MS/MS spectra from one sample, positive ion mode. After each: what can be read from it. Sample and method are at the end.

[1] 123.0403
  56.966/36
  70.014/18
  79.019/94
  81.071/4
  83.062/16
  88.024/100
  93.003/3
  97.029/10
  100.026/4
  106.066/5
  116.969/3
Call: No annotation. Retention 9.7 min.

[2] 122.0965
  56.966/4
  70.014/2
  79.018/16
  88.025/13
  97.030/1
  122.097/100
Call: Tentative composition C8H12N+. This scan alone may not settle the call. Retention 9.7 min.

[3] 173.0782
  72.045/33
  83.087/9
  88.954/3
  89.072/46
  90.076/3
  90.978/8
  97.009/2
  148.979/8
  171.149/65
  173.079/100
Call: Composition C6H14NaO4+; not identified further. Another ion of the same compound would help confirm this. Much of the strong signal is not assigned to this ion. Retention 9.7 min.

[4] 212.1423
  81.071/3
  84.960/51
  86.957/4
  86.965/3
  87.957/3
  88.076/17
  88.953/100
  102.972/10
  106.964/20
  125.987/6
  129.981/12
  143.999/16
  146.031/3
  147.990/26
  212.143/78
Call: Tentative composition C13H19NNa+. Another ion of the same compound would help confirm this. Much of the strong signal is not assigned to this ion. Retention 9.7 min.

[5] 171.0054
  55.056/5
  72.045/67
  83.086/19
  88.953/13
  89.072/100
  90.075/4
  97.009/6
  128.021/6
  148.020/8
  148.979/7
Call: Unknown. Retention 9.6 min.

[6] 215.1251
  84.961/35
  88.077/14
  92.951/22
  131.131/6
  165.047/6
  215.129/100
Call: Unassigned. Retention 9.6 min.

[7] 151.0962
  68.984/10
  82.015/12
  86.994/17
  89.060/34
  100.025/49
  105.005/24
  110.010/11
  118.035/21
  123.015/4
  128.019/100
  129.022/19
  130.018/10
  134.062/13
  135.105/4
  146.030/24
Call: Composition C6H15O4+; not identified further. Much of the strong signal is not assigned to this ion. Retention 9.8 min.

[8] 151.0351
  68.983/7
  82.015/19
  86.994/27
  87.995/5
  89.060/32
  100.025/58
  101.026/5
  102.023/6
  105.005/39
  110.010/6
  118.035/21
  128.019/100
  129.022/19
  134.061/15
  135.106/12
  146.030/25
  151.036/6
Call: Likely magnesium adduct ion: MgC5H7N2O2+. Confidence 0.79. Retention 9.6 min.

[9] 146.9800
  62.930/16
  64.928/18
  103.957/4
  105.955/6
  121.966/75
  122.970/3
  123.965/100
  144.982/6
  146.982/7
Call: Reads as inorganic or metal-containing ion. Confidence 0.80. Retention 9.6 min.

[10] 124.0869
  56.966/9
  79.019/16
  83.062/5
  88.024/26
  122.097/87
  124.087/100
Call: Tentative composition C6H10N3+. Retention 9.7 min.

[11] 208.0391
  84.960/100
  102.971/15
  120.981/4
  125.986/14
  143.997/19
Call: Likely calcium adduct ion: CaC7H10N3O2+. Confidence 0.80. Retention 9.6 min.

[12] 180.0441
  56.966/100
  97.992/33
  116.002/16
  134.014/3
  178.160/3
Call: Likely calcium adduct ion: CaC6H10N3O+. Confidence 0.90. Retention 9.6 min.

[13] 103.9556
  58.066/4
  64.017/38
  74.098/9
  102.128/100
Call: Unknown. Retention 9.7 min.

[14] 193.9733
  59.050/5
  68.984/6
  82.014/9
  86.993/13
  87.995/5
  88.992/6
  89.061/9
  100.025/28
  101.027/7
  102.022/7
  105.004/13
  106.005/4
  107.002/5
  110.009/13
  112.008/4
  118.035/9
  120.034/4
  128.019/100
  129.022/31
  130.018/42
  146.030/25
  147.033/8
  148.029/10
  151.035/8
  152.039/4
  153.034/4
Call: Unknown. Retention 9.7 min.

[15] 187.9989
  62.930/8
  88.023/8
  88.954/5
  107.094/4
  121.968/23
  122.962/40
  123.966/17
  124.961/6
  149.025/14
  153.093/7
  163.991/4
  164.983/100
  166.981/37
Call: Reads as inorganic or metal-containing ion. Confidence 0.80. Retention 9.8 min.

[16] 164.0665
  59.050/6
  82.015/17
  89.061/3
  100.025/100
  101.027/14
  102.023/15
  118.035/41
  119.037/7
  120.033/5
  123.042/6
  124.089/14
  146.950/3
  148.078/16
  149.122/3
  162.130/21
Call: Likely magnesium adduct ion: MgC6H10N3O+. This scan alone may not settle the call. Confidence 0.85. Retention 9.6 min.

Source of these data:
Species named by the depositors: Law enforcement seizures, Powder
Study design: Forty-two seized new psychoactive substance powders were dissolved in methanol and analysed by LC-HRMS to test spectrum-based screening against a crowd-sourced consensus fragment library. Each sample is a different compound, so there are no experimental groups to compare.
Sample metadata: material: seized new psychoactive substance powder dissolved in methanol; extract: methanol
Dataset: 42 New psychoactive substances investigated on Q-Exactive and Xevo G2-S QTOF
